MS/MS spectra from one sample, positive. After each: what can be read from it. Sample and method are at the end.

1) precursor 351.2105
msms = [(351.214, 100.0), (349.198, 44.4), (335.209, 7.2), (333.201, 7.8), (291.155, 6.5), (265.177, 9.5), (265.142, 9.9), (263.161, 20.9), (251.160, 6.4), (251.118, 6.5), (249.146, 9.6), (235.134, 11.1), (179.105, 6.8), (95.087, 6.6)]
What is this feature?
Precursor loses H2O to 333.201. tR 4.9 min.

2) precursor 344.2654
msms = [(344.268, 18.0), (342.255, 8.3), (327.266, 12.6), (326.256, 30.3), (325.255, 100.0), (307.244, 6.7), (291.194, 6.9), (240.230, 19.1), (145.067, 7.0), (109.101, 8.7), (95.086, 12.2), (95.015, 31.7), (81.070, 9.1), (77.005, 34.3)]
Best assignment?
Low-mass fragments fit 109.101 C8H13+, 95.086 C7H11+, 81.070 C6H9+. tR 4.9 min.

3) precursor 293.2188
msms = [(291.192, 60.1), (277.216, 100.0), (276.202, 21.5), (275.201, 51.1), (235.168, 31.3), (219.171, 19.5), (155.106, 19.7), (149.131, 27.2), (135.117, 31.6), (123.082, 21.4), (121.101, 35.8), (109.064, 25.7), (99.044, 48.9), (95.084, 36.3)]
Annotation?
No annotation. tR 5.0 min.

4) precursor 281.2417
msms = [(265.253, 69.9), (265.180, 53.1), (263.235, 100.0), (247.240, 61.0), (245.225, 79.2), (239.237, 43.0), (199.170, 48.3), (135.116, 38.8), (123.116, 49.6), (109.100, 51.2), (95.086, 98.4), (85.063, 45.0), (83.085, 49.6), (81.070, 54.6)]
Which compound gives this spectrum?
Low-mass fragments fit 81.070 C6H9+. tR 5.1 min.

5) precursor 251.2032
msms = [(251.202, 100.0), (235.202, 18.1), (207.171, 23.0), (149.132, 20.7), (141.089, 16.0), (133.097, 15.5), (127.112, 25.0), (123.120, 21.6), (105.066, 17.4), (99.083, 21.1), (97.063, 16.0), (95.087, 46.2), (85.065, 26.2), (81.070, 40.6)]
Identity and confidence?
Low-mass fragments fit 127.112 C8H15O+. tR 5.1 min.

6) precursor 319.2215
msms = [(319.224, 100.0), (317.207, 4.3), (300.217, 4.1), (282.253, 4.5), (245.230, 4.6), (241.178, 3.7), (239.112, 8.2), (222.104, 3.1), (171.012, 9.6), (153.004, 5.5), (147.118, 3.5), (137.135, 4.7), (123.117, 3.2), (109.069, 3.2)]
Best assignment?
Low-mass fragments fit 123.117 C9H15+. tR 5.1 min.

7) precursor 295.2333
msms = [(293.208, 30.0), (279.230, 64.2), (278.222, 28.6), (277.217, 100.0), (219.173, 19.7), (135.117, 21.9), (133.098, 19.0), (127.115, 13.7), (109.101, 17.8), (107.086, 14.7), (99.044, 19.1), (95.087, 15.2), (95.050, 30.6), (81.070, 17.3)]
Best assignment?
Low-mass fragments fit 95.050 C6H7O+, 81.070 C6H9+. tR 5.1 min.

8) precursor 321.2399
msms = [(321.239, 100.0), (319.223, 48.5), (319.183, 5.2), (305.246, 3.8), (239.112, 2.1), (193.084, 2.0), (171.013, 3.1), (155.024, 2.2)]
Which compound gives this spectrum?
Ion formula probably C20H33O3+. This scan alone may not settle the call. tR 5.2 min.

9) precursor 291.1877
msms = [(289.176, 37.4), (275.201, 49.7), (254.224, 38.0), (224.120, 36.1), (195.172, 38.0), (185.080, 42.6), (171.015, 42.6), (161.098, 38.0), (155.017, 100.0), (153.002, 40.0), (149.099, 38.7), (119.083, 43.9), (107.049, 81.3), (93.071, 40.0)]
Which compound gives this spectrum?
Low-mass fragments fit 93.071 C7H9+. tR 5.2 min.

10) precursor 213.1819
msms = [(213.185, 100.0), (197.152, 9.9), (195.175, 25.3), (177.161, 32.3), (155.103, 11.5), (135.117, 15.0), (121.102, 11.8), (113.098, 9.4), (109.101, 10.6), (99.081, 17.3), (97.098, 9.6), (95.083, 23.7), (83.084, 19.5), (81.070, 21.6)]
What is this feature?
Precursor loses 2 H2O to 177.161. Low-mass fragments fit 83.084 C6H11+. tR 5.2 min.

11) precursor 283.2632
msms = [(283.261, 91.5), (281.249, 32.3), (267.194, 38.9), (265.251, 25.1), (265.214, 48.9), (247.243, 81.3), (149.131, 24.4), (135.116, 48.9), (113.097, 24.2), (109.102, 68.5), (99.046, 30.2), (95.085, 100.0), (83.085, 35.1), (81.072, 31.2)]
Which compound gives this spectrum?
Composition C18H35O2+; not identified further. tR 5.2 min.

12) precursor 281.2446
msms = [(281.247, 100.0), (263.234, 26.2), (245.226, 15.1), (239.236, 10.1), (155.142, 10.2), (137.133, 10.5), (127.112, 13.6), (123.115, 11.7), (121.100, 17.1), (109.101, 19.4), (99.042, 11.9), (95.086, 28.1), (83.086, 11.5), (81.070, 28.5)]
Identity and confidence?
Ion formula probably C18H33O2+. (p = 0.80). tR 5.3 min.
Peaks: 81.070 = C6H9+; 83.086 = C6H11+; 95.086 = C7H11+; 109.101 = C8H13+; 127.112 = C8H15O+; 137.133 = C10H17+; 155.142 = C10H19O+; 239.236 = C16H31O+ (loss of C2H2O); 245.226 = C18H29+ (loss of 2 H2O); 281.247 = C18H33O2+ (precursor)

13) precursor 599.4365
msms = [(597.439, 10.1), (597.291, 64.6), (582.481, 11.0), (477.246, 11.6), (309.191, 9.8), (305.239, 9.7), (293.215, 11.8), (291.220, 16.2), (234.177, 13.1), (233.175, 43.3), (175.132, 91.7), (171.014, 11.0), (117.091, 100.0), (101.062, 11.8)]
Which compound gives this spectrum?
[M+H]+ of C30H62O11; best candidate, uncertain: PPG (10), CC(O)COC(C)COC(C)COC(C)COC(C)COC(C)COC(C)COC(C)COC(C)COC(C)CO. (p = 0.54). tR 5.3 min.
Ranked candidates for C30H62O11 [M+H]+: PPG (10), CC(O)COC(C)COC(C)COC(C)COC(C)COC(C)COC(C)COC(C)COC(C)COC(C)CO, p=0.54; CC(O)COC(C)COC(C)COC(C)COC(C)COCC(C)OCC(C)OCC(C)OCC(C)OCC(C)O, p=0.21; other, p=0.25
Peaks: 117.091 = C6H13O2+; 171.014 = C3H7O8+; 175.132 = C9H19O3+; 233.175 = C12H25O4+; 309.191 = C14H29O7+

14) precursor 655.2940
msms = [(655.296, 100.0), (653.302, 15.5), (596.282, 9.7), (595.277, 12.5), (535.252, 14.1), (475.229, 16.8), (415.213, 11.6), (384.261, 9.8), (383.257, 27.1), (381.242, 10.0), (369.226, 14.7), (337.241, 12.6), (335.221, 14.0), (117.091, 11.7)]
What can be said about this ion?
Precursor loses C6H12O6 to 475.229. tR 5.3 min.

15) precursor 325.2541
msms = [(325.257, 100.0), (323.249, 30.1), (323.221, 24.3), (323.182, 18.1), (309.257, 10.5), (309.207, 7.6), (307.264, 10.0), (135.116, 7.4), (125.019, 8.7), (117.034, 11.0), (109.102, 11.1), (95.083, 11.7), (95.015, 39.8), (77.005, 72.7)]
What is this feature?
Low-mass fragments fit 135.116 C10H15+. tR 5.4 min.

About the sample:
MS platform: maXis
Study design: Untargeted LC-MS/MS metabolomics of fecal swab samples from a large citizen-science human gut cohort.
Run type: blank
Project: AmericanGut3K dataset
Repository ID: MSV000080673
